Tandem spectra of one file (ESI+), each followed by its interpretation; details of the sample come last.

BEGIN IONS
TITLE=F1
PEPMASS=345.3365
75.043 402
76.046 44
85.030 39
85.101 284 C6H13+
86.108 43
93.054 999 C3H9O3+
94.056 61
99.067 41
99.115 59
128.153 44
169.205 52
170.197 45
197.230 57
343.186 61
END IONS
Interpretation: Likely the lipid MG O-18:0 (C21H44O3, [M+H]+). A better scan would help confirm this. Retention 8.0 min.

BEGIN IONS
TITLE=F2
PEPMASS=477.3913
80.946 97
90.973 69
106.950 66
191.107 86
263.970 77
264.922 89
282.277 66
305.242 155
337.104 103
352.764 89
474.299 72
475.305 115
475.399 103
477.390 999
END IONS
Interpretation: Tentative composition C28H54NaO4+. This ion alone may not settle the call. Retention 9.0 min.

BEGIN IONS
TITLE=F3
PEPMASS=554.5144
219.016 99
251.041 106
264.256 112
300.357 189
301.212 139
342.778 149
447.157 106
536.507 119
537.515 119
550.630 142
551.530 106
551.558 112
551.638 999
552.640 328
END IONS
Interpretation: Tentative composition C34H68NO4+. Much of the strong signal is not assigned to this ion. Retention 8.7 min.

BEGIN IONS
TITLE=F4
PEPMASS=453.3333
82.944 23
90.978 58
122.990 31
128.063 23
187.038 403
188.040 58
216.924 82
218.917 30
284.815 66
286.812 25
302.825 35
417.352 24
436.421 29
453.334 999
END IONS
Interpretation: Tentative composition C28H46NaO3+. A better scan would help confirm this. Retention 9.1 min.

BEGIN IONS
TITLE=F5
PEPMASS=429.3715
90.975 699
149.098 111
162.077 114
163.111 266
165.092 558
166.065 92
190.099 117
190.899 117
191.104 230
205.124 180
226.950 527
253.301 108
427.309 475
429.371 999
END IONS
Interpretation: Composition C29H49O2+; not identified further. A better scan would help confirm this. Much of the strong signal is not assigned to this ion. Retention 9.0 min.

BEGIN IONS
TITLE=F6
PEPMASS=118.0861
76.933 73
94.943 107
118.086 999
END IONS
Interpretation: Tentative composition C5H12NO2+. Retention 8.5 min.

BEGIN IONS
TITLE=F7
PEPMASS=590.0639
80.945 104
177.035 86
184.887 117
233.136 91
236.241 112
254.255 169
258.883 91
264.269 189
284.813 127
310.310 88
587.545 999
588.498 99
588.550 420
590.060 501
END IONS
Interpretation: Likely inorganic or metal-containing ion. A better scan would help confirm this. Retention 8.8 min.

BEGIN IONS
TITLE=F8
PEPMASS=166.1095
81.043 112
83.059 116 C4H7N2+ loss of C3H5N3
97.073 61
107.057 61
120.079 133
124.087 999 C6H10N3+ loss of CH2N2
125.073 136
149.077 58
END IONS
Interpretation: Tentative composition C7H12N5+. A better scan would help confirm this. Retention 8.5 min.
Ranked candidates for C7H11N5 [M+H]+: 2-(4,6-dimethylpyrimidin-2-yl)guanidine, Cc1cc(C)nc(N=C(N)N)n1 (0.13) | 2-(2,6-dimethylpyrimidin-4-yl)guanidine, Cc1cc(N=C(N)N)nc(C)n1 (0.05) | other (0.82)

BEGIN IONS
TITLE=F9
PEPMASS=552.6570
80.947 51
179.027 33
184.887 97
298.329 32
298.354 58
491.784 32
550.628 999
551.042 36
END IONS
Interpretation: Likely inorganic or metal-containing ion. A better scan would help confirm this. Retention 8.5 min.

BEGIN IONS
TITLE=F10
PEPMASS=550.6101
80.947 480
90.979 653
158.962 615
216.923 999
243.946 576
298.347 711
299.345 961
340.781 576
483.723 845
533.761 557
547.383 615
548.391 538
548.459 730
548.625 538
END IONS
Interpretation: Likely inorganic or metal-containing ion. Retention 8.9 min.

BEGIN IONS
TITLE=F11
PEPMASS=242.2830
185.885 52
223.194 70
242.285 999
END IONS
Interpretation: Tentative composition C16H36N+. A better scan would help confirm this. Retention 8.2 min.

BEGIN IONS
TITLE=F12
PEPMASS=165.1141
123.084 67
124.087 999 C6H10N3+ loss of C2H3N
125.068 141
125.088 55
148.087 107 C8H10N3+ loss of NH3
165.110 355
END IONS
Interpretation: Tentative composition C8H13N4+. A better scan would help confirm this. Retention 8.6 min.

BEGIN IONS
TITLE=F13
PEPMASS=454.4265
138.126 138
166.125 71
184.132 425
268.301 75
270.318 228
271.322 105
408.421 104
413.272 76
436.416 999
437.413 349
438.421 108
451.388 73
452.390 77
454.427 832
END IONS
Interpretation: Composition C28H56NO3+; not identified further. A better scan would help confirm this. Retention 8.2 min.

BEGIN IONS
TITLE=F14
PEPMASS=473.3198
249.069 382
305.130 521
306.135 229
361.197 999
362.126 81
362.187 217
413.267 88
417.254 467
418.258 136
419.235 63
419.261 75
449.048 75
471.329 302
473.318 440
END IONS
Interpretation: Tentative composition C29H46O3P+. A better scan would help confirm this. Retention 8.2 min.

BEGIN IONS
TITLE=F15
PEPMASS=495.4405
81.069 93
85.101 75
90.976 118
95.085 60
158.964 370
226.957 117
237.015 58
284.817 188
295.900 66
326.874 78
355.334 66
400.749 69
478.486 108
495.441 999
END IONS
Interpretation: Tentative composition C31H59O4+. This ion alone may not settle the call. Retention 9.0 min.

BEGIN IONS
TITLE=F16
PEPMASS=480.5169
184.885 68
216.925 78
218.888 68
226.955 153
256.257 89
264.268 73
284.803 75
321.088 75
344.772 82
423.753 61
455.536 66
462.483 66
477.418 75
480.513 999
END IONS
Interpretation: Tentative composition C32H66NO+. A better scan would help confirm this. Retention 8.9 min.

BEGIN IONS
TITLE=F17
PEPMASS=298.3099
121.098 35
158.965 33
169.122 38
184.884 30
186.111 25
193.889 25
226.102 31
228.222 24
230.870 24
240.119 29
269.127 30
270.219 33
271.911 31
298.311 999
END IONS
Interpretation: Tentative composition C19H40NO+. A better scan would help confirm this. Retention 8.1 min.

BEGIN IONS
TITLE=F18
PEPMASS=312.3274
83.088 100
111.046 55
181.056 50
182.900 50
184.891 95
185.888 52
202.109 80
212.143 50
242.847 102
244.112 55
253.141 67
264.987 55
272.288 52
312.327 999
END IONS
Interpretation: Tentative composition C20H42NO+. A better scan would help confirm this. Retention 8.8 min.

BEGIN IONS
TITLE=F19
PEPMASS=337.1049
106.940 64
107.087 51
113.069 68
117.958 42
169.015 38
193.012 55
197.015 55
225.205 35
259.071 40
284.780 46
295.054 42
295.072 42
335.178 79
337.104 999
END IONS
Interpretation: Tentative composition C18H18NaO5+. A better scan would help confirm this. Retention 9.1 min.

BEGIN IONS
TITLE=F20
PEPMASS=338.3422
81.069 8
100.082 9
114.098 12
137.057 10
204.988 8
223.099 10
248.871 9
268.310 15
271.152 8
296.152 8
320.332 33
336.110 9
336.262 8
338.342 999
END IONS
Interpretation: Tentative composition C22H44NO+. Retention 9.0 min.

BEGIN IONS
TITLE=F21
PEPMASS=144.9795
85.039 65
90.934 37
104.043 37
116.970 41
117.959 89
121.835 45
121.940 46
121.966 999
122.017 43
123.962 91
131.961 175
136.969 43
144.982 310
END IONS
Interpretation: Likely inorganic or metal-containing ion. Retention 8.5 min.

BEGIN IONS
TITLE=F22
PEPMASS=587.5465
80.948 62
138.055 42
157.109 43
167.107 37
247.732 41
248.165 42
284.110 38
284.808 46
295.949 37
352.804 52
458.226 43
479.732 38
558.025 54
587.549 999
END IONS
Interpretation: Tentative composition C36H72N2NaO2+. This ion alone may not settle the call. Retention 8.8 min.

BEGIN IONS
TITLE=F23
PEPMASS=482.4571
145.942 53
224.238 57
236.239 430
237.244 77
252.267 248 C17H34N+
264.269 999 C18H34N+
265.272 233
282.283 240
434.457 57
446.451 78
464.447 663 C30H58NO2+ loss of H2O
464.568 56
465.453 227
480.507 129
END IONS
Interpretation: Tentative composition C30H60NO3+. This ion alone may not settle the call. Retention 8.7 min.

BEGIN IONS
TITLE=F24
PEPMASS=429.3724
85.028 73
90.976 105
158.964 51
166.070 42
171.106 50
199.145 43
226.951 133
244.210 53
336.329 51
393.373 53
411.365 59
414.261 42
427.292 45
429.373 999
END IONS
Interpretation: Tentative composition C29H49O2+. Retention 8.4 min.

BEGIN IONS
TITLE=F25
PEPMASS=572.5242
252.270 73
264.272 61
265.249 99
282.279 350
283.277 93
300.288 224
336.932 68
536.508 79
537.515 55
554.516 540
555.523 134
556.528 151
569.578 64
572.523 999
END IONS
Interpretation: Composition C34H70NO5+; not identified further. A better scan would help confirm this. Retention 9.1 min.

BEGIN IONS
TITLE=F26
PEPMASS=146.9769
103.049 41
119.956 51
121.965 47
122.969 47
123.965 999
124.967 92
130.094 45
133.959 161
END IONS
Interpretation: Likely inorganic or metal-containing ion. Retention 8.7 min.

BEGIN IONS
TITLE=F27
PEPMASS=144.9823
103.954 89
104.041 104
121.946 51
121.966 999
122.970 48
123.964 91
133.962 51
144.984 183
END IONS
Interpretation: Likely inorganic or metal-containing ion. Retention 8.1 min.

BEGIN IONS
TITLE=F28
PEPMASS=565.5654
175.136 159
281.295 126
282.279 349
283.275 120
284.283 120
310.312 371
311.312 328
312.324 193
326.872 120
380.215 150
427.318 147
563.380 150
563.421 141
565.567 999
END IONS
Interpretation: Composition C36H73N2O2+; not identified further. A better scan would help confirm this. Retention 8.8 min.

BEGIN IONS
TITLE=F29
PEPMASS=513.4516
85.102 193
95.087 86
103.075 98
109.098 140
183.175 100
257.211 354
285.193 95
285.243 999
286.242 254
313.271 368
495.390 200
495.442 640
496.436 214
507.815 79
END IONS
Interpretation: Tentative composition C31H61O5+. Retention 8.9 min.

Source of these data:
Sample origin: Homo sapiens
Instrument: impact
Sample metadata: material: feces; time: day 2; method: C18 reverse phase, ESI positive, Maxis Impact HD; extract: ethanol-water (9:1); clinical group: healthy
Data set: Malawi Legume Study
Tags: Stool, metabolomics
